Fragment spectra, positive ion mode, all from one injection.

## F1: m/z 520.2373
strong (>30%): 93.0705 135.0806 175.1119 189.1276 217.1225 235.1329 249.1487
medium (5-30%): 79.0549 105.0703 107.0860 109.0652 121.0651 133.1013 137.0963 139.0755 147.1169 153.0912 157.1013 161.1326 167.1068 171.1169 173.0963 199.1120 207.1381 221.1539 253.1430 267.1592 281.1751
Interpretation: Low-mass fragments fit 171.1169 C13H15+, 161.1326 C12H17+, 157.1013 C12H13+, 147.1169 C11H15+, 133.1013 C10H13+, 107.0860 C8H11+, 105.0703 C8H9+, 93.0705 C7H9+. Tentative formulas, best first: C23H38NO12+ (100% of fragment height). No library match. Eluted at 297 s.

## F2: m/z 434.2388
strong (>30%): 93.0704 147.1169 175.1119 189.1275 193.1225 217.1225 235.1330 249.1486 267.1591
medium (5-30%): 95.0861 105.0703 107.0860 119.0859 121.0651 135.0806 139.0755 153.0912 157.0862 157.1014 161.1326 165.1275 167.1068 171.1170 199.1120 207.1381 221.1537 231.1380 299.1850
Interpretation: Low-mass fragments fit 171.1170 C13H15+, 161.1326 C12H17+, 157.1014 C12H13+, 147.1169 C11H15+, 107.0860 C8H11+, 105.0703 C8H9+, 95.0861 C7H11+, 93.0704 C7H9+. Tentative formulas, best first: C20H36NO9+ (93% of fragment height). The first would be C20H32O9 as [M+NH4]+. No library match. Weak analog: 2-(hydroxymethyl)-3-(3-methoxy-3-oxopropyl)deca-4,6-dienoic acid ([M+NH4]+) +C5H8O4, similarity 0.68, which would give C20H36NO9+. Eluted at 298 s.

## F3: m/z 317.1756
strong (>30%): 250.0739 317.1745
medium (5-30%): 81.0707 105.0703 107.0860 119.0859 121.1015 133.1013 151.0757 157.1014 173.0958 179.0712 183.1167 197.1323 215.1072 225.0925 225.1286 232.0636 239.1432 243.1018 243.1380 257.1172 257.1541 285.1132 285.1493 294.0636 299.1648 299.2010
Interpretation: Losses from the precursor: CH4O to 285.1493. Fragment formulas: 299.1648 C19H23O3+, 285.1493 C18H21O3+, 257.1541 C17H21O2+, 257.1172 C16H17O3+. The ion is C19H25O4+. Eluted at 301 s.

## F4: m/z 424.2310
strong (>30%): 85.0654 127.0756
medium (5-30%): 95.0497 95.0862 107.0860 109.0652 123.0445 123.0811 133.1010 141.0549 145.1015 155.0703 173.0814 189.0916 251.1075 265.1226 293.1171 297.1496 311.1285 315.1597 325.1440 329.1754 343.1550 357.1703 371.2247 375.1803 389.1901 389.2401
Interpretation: Best ion formula, uncertain: C22H34NO7+. This scan alone may not settle the call. Eluted at 304 s.

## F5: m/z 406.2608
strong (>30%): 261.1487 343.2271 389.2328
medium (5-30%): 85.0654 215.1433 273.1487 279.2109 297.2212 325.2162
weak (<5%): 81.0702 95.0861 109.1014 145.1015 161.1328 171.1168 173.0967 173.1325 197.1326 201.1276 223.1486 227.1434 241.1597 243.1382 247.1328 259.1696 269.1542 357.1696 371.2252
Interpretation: Tentative formulas, best first: C23H36NO5+ (98% of fragment height). The first would be C23H32O5 as [M+NH4]+. Under C23H36NO5+: fragments: 389.2328 C23H33O5+, 343.2271 C22H31O3+, 297.2212 C21H29O+, 261.1487 C16H21O3+. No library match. Eluted at 307 s.

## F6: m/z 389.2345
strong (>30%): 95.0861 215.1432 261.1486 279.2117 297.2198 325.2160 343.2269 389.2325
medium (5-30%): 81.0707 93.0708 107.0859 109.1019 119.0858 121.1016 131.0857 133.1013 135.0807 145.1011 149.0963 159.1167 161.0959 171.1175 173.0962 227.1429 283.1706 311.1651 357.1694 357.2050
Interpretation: Peaks explained: 343.2269 C22H31O3+, 325.2160 C22H29O2+, 279.2117 C21H27+, 261.1486 C16H21O3+, 215.1432 C15H19O+, 95.0861 C7H11+. Best ion formula, uncertain: C23H33O5+. Eluted at 307 s.

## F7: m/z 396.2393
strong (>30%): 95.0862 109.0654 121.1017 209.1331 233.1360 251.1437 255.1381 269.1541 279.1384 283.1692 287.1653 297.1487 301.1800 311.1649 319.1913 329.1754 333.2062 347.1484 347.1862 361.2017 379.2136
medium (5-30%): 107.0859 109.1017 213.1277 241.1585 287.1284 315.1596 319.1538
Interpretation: Losses from the precursor: NH3 to 379.2136. Best ion formula, uncertain: C21H34NO6+. Eluted at 309 s.

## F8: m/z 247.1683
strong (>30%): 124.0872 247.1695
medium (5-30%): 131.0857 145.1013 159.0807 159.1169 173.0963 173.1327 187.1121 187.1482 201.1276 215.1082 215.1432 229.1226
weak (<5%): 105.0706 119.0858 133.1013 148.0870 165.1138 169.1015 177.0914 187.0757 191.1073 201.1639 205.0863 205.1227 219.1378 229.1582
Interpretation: Losses from the precursor: CH4O to 215.1432. Assigned ions: 215.1432 C15H19O+, 145.1013 C11H13+. The ion is C16H23O2+. Eluted at 312 s.

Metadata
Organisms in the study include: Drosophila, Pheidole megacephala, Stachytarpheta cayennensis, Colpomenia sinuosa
MS platform: Q Exactive
Latitude and longitude as deposited: 21.64 N, 158.06 W
Material: seawater dissolved organic matter
Method: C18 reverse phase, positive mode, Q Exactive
Extract: methanol (100%)
Study: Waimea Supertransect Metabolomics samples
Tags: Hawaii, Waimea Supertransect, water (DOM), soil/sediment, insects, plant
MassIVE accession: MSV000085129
